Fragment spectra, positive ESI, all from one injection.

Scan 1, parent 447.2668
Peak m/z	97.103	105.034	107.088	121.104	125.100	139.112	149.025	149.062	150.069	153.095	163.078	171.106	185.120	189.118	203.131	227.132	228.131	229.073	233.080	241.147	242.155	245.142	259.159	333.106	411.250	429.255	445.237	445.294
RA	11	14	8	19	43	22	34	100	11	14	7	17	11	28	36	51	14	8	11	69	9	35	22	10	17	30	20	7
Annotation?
Mass differences fit H2O to 429.255. Small ions: 107.088 C8H11+. No confident formula. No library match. tR 308 s.

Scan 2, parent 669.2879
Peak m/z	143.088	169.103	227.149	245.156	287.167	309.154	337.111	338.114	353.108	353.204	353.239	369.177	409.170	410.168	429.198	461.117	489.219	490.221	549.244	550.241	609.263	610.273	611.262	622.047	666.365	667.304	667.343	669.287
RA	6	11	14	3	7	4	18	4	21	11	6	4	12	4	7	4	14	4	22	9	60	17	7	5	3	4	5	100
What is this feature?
Mass differences fit C2H4O2 to 609.263, C6H12O6 to 489.219. No confident formula. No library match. tR 317 s.

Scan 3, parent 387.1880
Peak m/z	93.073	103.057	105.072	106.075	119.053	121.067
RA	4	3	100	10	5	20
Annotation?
Best ion formula, uncertain: C19H28N2NaO5+. This ion alone may not settle the call. Much of the strong signal is not assigned to this ion. tR 318 s.

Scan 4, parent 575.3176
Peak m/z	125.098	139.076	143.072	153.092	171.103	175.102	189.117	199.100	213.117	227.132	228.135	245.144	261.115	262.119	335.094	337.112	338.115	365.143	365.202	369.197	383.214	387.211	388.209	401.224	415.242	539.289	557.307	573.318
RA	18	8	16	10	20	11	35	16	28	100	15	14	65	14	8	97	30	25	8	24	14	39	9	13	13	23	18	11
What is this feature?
Mass differences fit H2O to 557.307. Small ions: 125.098 C8H13O+. No confident formula. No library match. tR 327 s.

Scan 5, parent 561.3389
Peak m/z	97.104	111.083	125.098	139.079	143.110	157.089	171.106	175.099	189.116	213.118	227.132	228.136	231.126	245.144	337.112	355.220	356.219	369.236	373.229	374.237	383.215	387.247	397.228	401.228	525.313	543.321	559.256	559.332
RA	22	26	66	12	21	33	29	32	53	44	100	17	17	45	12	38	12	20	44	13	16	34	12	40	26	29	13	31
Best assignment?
Mass differences fit 2 H2O to 525.313. Small ions: 125.098 C8H13O+. No confident formula. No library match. tR 332 s.

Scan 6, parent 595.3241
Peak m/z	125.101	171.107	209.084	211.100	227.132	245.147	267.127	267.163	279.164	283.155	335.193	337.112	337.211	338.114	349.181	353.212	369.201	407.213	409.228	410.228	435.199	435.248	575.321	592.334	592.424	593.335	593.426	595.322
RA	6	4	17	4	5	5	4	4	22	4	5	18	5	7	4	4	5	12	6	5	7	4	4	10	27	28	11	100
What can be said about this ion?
Mass differences fit HF to 575.321. No confident formula. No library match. tR 334 s.

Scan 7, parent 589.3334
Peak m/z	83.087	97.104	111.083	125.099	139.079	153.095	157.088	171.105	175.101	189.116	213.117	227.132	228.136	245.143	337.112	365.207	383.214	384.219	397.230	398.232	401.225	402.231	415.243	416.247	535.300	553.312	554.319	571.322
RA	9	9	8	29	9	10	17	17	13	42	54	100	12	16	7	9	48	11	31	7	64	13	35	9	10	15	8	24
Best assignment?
Mass differences fit H2O to 571.322, 2 H2O to 553.312, 3 H2O to 535.300. Small ions: 83.087 C6H11+. Ranked ion formulas (unconfirmed): C28H49N2O11+ (91% of fragment height). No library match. tR 336 s.

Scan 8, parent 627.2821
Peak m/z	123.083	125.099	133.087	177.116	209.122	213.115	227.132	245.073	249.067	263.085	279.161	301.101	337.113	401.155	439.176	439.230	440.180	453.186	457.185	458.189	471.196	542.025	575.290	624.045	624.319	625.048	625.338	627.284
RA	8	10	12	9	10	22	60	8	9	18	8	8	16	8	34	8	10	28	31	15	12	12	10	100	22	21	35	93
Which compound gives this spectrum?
Best ion formula, uncertain: C29H48KO12+. This ion alone may not settle the call. Much of the strong signal is not assigned to this ion. tR 339 s.

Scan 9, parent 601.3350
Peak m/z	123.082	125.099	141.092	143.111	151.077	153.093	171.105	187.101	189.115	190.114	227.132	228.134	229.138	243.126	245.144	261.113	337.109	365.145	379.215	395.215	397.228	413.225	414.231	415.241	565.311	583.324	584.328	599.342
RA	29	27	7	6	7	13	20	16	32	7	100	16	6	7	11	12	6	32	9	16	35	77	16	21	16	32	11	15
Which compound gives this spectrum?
Mass differences fit H2O to 583.324, 2 H2O to 565.311. Ranked ion formulas (unconfirmed): C29H49N2O11+ (87% of fragment height). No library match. tR 340 s.

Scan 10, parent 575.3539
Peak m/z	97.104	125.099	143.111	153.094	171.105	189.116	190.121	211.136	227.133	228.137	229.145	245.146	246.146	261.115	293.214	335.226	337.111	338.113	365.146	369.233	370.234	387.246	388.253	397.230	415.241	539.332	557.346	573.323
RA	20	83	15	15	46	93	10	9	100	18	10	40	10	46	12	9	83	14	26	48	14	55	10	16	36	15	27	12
label	-	-	-	-	-	-	-	-	-	-	C12H21O4+	-	-	C15H17O4+	-	C20H31O4+	C13H21O10+	-	C15H25O10+	-	-	C19H35N2O6+	-	-	-	C28H47N2O8+	C28H49N2O9+	-
Annotation?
Best ion formula, uncertain: C28H51N2O10+. This spectrum alone may not be enough to confirm it. tR 345 s.

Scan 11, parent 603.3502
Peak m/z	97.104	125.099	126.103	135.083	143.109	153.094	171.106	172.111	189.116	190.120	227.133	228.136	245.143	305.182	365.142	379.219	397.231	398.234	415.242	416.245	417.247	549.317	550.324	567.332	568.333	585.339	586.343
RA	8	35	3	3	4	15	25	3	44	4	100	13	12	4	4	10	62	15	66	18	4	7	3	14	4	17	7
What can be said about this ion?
Mass differences fit H2O to 585.339, 2 H2O to 567.332. No confident formula. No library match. tR 348 s.

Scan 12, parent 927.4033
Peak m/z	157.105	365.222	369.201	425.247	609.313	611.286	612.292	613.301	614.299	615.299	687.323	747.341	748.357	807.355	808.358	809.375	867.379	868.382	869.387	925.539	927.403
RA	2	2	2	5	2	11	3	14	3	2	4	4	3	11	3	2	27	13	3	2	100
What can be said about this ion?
Mass differences fit C2H4O2 to 867.379, C6H12O6 to 747.341. No confident formula. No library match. tR 357 s.

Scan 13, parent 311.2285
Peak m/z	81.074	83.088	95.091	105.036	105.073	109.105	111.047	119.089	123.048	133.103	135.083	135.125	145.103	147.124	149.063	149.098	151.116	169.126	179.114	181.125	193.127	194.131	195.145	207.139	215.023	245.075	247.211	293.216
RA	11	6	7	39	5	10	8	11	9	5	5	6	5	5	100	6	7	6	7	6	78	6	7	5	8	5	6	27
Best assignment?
Mass differences fit H2O to 293.216. Small ions: 147.124 C5H15N4O+, 83.088 C6H11+. No confident formula. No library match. tR 382 s.

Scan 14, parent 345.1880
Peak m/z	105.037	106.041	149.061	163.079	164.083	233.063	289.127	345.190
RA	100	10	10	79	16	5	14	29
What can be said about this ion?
Mass differences fit C4H8 to 289.127. Ranked ion formulas (unconfirmed): C21H29O2S+ (100% of fragment height). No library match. tR 387 s.

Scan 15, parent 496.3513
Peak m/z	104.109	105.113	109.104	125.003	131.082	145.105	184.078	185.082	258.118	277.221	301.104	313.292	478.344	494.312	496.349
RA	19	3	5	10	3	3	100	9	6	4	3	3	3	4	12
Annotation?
No confident formula. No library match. tR 389 s.

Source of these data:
Organism or sample type: Homo sapiens
Acquired on: maXis
Study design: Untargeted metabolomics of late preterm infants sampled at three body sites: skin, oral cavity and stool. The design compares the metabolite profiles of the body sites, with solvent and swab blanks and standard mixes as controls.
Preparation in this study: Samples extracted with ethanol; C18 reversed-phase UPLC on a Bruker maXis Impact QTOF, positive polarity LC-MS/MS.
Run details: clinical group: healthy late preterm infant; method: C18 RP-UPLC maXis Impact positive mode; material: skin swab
